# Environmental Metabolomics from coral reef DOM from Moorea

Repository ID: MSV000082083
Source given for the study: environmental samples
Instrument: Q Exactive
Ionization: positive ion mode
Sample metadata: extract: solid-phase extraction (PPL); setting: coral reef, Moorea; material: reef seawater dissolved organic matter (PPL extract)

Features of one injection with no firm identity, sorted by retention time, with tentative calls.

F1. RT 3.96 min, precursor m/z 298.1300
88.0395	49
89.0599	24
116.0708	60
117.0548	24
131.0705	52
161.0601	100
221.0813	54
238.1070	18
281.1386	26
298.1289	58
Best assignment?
Candidate ion formulas, none certain: C14H20NO6+ 0.82. If right, neutral C14H19NO6, [M+H]+. If C14H20NO6+: assigned ions: 238.1070 C12H16NO4+, 221.0813 C12H13O4+, 161.0601 C10H9O2+, 131.0705 C6H11O3+, 117.0548 C5H9O3+, 116.0708 C5H10NO2+, 89.0599 C4H9O2+, 88.0395 C3H6NO2+.

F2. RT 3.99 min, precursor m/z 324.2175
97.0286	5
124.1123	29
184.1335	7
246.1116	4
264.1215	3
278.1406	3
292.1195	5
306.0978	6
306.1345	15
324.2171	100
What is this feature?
C18H30NO4+; most likely C18H29NO4 as [M+H]+. No structure assigned. Estimated probability 0.85.
Assigned peaks: 324.2171: C18H30NO4+ (precursor) | 184.1335: C10H18NO2+ | 124.1123: C8H14N+ | 97.0286: C5H5O2+

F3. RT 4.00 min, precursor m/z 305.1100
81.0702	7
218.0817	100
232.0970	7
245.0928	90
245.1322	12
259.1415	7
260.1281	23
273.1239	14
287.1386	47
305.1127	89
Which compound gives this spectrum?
Low-mass fragments fit 81.0702 C6H9+.

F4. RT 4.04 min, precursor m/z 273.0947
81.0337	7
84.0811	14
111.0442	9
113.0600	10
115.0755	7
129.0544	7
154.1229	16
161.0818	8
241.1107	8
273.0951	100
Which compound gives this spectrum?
Low-mass fragments fit 129.0544 C6H9O3+, 115.0755 C6H11O2+, 113.0600 C6H9O2+, 111.0442 C6H7O2+, 84.0811 C5H10N+, 81.0337 C5H5O+.

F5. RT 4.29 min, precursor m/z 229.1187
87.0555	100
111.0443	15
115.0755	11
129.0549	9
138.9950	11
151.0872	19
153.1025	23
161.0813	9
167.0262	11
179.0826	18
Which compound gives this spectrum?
C10H17N2O4+; most likely C10H16N2O4 as [M+H]+. No structure assigned. Estimated probability 0.85.
Assigned peaks: 179.0826: C9H11N2O2+ | 161.0813: C7H13O4+ | 153.1025: C8H13N2O+ | 151.0872: C8H11N2O+ | 129.0549: C6H9O3+ | 115.0755: C6H11O2+ | 111.0443: C6H7O2+ | 87.0555: C3H7N2O+

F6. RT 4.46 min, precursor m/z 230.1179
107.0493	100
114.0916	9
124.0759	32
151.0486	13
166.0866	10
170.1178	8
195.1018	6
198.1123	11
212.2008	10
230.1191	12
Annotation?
The ion is C14H16NO2+. This scan alone may not settle the call. Estimated probability 0.97.
Assigned peaks: 230.1191: C14H16NO2+ (precursor) | 166.0866: C9H12NO2+ | 124.0759: C7H10NO+ | 114.0916: C6H12NO+ | 107.0493: C7H7O+

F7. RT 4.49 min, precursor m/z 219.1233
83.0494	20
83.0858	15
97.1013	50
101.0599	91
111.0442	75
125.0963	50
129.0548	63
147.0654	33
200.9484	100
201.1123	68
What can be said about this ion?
The ion is C10H19O5+. Another ion of the same compound would help confirm this. Estimated probability 0.98.
Assigned peaks: 201.1123: C10H17O4+ | 147.0654: C6H11O4+ | 129.0548: C6H9O3+ | 125.0963: C8H13O+ | 111.0442: C6H7O2+ | 101.0599: C5H9O2+ | 97.1013: C7H13+ | 83.0858: C6H11+ | 83.0494: C5H7O+

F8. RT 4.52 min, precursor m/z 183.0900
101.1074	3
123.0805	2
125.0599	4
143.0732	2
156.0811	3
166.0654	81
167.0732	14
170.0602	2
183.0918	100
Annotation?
C12H11N2+; most likely C12H10N2 as [M+H]+. No structure assigned. Estimated probability 0.87.
Assigned peaks: 183.0918: C12H11N2+ (precursor) | 167.0732: C12H9N+• | 166.0654: C12H8N+

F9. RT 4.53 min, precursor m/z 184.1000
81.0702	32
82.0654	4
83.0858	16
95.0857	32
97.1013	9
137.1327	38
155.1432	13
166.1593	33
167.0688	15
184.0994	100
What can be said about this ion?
Low-mass fragments fit 137.1327 C10H17+.

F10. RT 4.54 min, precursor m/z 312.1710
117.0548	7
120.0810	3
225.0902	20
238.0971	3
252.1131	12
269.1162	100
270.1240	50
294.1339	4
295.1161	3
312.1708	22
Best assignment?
Precursor loses C3H6 to 270.1240. Candidate ion formulas, none certain: C18H22N3O2+ 0.89. If right, neutral C18H21N3O2, [M+H]+. If C18H22N3O2+: main product ions: 270.1240 C15H16N3O2+, 252.1131 C15H14N3O+.

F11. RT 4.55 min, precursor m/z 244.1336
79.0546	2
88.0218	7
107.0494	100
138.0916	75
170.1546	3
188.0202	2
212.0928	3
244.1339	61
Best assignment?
Tentatively 2-[[(2-hydroxyphenyl)methyl-methylamino]methyl]phenol, CN(Cc1ccccc1O)Cc1ccccc1O or a related isomer (C15H17NO2, [M+H]+). Estimated probability 0.50.
Candidates for C15H17NO2 [M+H]+, with the chance of each: 2-[[(2-hydroxyphenyl)methyl-methylamino]methyl]phenol, CN(Cc1ccccc1O)Cc1ccccc1O: 0.33 | other: 0.67
Assigned peaks: 244.1339: C15H18NO2+ (precursor) | 138.0916: C8H12NO+ | 107.0494: C7H7O+

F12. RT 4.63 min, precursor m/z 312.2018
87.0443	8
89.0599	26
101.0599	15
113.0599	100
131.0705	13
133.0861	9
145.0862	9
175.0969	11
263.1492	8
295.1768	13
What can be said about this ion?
C13H30NO7+; most likely C13H26O7 as [M+NH4]+. No structure assigned. This scan alone may not settle the call. Estimated probability 0.72.
Assigned peaks: 263.1492: C12H23O6+ | 145.0862: C7H13O3+ | 133.0861: C6H13O3+ | 131.0705: C6H11O3+ | 113.0599: C6H9O2+ | 101.0599: C5H9O2+ | 89.0599: C4H9O2+ | 87.0443: C4H7O2+

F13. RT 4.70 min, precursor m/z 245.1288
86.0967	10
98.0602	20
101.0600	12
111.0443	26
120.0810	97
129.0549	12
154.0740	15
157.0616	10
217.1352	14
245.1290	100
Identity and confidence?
[M+H]+ of C14H16N2O2; probably cyclo(L-Phe-D-Pro), O=C1NC(Cc2ccccc2)C(=O)N2CCCC12 or a near isomer. Likely class: Carboxylic acids and derivatives. Estimated probability 0.80.
Candidates for C14H16N2O2 [M+H]+, with the chance of each: cyclo(L-Phe-D-Pro), O=C1NC(Cc2ccccc2)C(=O)N2CCCC12: 0.80 | other: 0.20
Assigned peaks: 245.1290: C14H17N2O2+ (precursor) | 154.0740: C7H10N2O2+• | 120.0810: C8H10N+ | 111.0443: C6H7O2+ | 101.0600: C5H9O2+ | 98.0602: C5H8NO+ | 86.0967: C5H12N+

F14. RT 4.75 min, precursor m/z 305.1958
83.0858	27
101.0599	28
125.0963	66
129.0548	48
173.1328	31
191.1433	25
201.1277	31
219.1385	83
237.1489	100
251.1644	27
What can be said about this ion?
C15H29O6+; most likely C15H28O6 as [M+H]+. No structure assigned. Estimated probability 0.84.
Assigned peaks: 251.1644: C15H23O3+ | 237.1489: C14H21O3+ | 219.1385: C14H19O2+ | 201.1277: C14H17O+ | 191.1433: C13H19O+ | 173.1328: C13H17+ | 129.0548: C6H9O3+ | 125.0963: C8H13O+ | 101.0599: C5H9O2+ | 83.0858: C6H11+

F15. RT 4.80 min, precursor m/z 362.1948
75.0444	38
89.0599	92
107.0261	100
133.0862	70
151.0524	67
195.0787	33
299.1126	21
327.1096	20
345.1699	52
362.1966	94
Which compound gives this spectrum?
Tentatively OCCOCCOCCOCCOCCOCCOCCCl or a related isomer (C14H29ClO7, [M+NH4]+). Estimated probability 0.51.
Candidates for C14H29ClO7 [M+NH4]+, with the chance of each: OCCOCCOCCOCCOCCOCCOCCCl: 0.43 | other: 0.57
Assigned peaks: 362.1966: C14H33ClNO7+ (precursor) | 195.0787: C8H16ClO3+ | 151.0524: C6H12ClO2+ | 133.0862: C6H13O3+ | 107.0261: C4H8ClO+ | 89.0599: C4H9O2+ | 75.0444: C3H7O2+

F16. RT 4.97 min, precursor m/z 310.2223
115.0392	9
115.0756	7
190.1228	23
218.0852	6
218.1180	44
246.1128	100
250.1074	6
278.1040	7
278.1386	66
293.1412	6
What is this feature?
No confident match or formula.

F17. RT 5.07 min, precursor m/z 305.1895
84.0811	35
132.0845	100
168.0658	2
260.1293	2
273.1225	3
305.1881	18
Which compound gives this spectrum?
Low-mass fragments fit 84.0811 C5H10N+. Candidate ion formulas, none certain: C14H29N2O3S+ 0.16.

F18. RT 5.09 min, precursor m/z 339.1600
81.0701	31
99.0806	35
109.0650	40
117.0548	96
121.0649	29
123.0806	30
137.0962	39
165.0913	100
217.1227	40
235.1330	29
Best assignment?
Candidate ion formulas, none certain: C21H23O4+ 0.66. If C21H23O4+: fragment formulas: 235.1330 C14H19O3+, 217.1227 C14H17O2+, 165.0913 C10H13O2+, 137.0962 C9H13O+, 123.0806 C8H11O+, 121.0649 C8H9O+, 117.0548 C5H9O3+, 109.0650 C7H9O+, 99.0806 C6H11O+, 81.0701 C6H9+.

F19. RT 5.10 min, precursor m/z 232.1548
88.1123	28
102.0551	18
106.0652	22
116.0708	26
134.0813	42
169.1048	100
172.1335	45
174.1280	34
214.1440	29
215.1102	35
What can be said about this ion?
Best ion formula, uncertain: C11H22NO4+. Estimated probability 0.82.
Assigned peaks: 214.1440: C11H20NO3+ | 172.1335: C9H18NO2+ | 134.0813: C5H12NO3+ | 116.0708: C5H10NO2+ | 106.0652: C7H8N+ | 102.0551: C4H8NO2+ | 88.1123: C5H14N+

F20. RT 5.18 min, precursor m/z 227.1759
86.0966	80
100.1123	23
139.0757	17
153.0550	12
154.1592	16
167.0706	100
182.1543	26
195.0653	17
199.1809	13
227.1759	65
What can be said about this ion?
C12H23N2O2+; most likely C12H22N2O2 as [M+H]+. No structure assigned. Likely class: Carboxylic acids and derivatives. Estimated probability 0.95.
Candidates, with the chance of each: Cyclo(L-leucyl-leucyl), CC(C)CC1NC(=O)C(CC(C)C)NC1=O as [M+H]+: 0.26 | Cyclo-(Leu-Ile), CCC(C)C1N=C(O)C(CC(C)C)N=C1O as [M+H]+: 0.10 | cyclo(L-isoleucyl-isoleucyl), CCC(C)C1NC(=O)C(C(C)CC)NC1=O as [M+H]+: 0.03 | Leucylleucine, CC(C)CC(N)C(=O)NC(CC(C)C)C(=O)O as [M+H-H2O]+: 0.03 | other: 0.58
Assigned peaks: 227.1759: C12H23N2O2+ (precursor) | 199.1809: C11H23N2O+ | 182.1543: C11H20NO+ | 154.1592: C10H20N+ | 139.0757: C8H11O2+ | 100.1123: C6H14N+ | 86.0966: C5H12N+

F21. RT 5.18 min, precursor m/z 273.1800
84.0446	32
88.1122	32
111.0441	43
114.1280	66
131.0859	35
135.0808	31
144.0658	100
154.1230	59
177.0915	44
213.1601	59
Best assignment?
Low-mass fragments fit 154.1230 C9H16NO+, 144.0658 C6H10NO3+, 114.1280 C7H16N+, 111.0441 C6H7O2+, 88.1122 C5H14N+, 84.0446 C4H6NO+.

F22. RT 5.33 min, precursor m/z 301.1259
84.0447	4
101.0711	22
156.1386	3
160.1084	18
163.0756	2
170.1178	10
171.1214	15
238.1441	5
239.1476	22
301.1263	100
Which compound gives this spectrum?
The ion is C12H22NaO7+. Another ion of the same compound would help confirm this.

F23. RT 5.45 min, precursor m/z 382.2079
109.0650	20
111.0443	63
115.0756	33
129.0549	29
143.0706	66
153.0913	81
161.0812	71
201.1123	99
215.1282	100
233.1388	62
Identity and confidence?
Candidate ion formulas, none certain: C16H32NO9+ 0.71. If right, neutral C16H28O9, [M+NH4]+. If C16H32NO9+: peaks explained: 233.1388 C11H21O5+, 215.1282 C11H19O4+, 201.1123 C10H17O4+, 161.0812 C7H13O4+, 153.0913 C9H13O2+, 143.0706 C7H11O3+, 129.0549 C6H9O3+, 115.0756 C6H11O2+, 111.0443 C6H7O2+, 109.0650 C7H9O+.

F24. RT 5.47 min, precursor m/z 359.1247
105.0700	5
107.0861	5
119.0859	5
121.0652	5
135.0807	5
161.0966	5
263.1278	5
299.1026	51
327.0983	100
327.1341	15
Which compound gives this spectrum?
Best ion formula, uncertain: C18H19N2O6+. Estimated probability 0.76.
Assigned peaks: 327.0983: C17H15N2O5+ | 299.1026: C16H15N2O4+ | 263.1278: C15H19O4+ | 161.0966: C11H13O+ | 135.0807: C9H11O+ | 121.0652: C8H9O+ | 119.0859: C9H11+ | 107.0861: C8H11+ | 105.0700: C8H9+

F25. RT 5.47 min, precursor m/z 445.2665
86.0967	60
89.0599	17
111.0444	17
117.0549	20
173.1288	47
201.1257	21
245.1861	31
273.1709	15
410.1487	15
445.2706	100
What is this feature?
Low-mass fragments fit 173.1288 C8H17N2O2+, 117.0549 C5H9O3+, 111.0444 C6H7O2+, 89.0599 C4H9O2+, 86.0967 C5H12N+. Candidate ion formulas, none certain: C20H37N4O7+ 0.18.

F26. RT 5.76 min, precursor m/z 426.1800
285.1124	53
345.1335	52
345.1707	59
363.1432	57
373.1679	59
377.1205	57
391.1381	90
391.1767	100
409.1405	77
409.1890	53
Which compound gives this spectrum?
Unassigned.

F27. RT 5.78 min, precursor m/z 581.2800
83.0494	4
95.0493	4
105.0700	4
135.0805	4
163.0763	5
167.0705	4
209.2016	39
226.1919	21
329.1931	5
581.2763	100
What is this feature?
Low-mass fragments fit 135.0805 C9H11O+, 105.0700 C8H9+, 95.0493 C6H7O+, 83.0494 C5H7O+.

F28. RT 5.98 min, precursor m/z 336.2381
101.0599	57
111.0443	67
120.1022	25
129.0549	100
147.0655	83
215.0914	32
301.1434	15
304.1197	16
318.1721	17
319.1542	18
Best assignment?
Best ion formula, uncertain: C16H34NO6+. Estimated probability 0.57.
Candidates for C16H30O6 [M+NH4]+, with the chance of each: 6-[4-(2-butoxyethoxy)butoxy]-6-oxohexanoic acid, CCCCOCCOCCCCOC(=O)CCCCC(=O)O: 0.15 | other: 0.85
Assigned peaks: 147.0655: C6H11O4+ | 129.0549: C6H9O3+ | 120.1022: C5H14NO2+ | 111.0443: C6H7O2+ | 101.0599: C5H9O2+

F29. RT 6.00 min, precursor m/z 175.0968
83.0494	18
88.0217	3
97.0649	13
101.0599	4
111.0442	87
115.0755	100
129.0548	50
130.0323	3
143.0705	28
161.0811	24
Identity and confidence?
Likely Dimethyl adipate, COC(=O)CCCCC(=O)OC (C8H14O4, [M+H]+). Likely class: Fatty Acyls. Estimated probability 0.75.
Candidates for C8H14O4 [M+H]+, with the chance of each: Dimethyl adipate, COC(=O)CCCCC(=O)OC: 0.75 | other: 0.25
Assigned peaks: 161.0811: C7H13O4+ | 143.0705: C7H11O3+ | 129.0548: C6H9O3+ | 115.0755: C6H11O2+ | 111.0442: C6H7O2+ | 97.0649: C6H9O+ | 83.0494: C5H7O+

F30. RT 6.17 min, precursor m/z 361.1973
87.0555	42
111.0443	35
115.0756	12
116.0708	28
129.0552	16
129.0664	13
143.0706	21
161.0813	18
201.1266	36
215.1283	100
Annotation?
Low-mass fragments fit 161.0813 C7H13O4+, 143.0706 C7H11O3+, 129.0664 C5H9N2O2+, 129.0552 C6H9O3+, 116.0708 C5H10NO2+, 115.0756 C6H11O2+, 111.0443 C6H7O2+, 87.0555 C3H7N2O+.
